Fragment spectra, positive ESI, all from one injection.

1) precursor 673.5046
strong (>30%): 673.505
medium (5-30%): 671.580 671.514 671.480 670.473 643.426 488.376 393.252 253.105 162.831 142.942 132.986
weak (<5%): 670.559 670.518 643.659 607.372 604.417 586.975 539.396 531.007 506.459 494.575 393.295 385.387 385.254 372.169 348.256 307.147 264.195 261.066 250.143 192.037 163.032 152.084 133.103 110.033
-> Tentative composition C41H69O7+. This spectrum alone may not be enough to confirm it. It comes off at 12.1 min.

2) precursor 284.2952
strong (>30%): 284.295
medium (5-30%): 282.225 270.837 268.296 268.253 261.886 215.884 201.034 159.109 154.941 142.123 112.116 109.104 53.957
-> Tentative composition C18H38NO+. This scan alone may not settle the call. It comes off at 10.2 min.

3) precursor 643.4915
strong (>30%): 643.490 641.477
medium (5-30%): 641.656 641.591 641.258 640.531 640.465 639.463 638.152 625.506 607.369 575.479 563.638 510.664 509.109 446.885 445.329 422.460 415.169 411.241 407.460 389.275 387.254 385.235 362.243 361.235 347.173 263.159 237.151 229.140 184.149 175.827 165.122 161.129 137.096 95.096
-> Tentative composition C38H68NaO6+. It comes off at 11.2 min.

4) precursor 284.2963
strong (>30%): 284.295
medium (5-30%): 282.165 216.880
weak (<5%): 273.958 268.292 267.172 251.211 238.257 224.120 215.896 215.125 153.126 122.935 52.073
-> Composition C18H38NO+; not identified further. This scan alone may not settle the call. It comes off at 10.3 min.

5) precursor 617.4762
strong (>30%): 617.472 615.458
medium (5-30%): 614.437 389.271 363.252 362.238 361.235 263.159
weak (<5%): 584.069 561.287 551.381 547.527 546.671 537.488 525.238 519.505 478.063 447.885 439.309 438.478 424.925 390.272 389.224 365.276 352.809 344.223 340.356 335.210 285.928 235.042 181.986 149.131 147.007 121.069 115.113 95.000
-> Tentative composition C36H66NaO6+. It comes off at 10.8 min.

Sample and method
Source: Cyanobacteria
Acquired on: maXis
This injection: method: maXis instrument
Title: Cyanobacterial collection Plate31
Tags: cyanobacteria
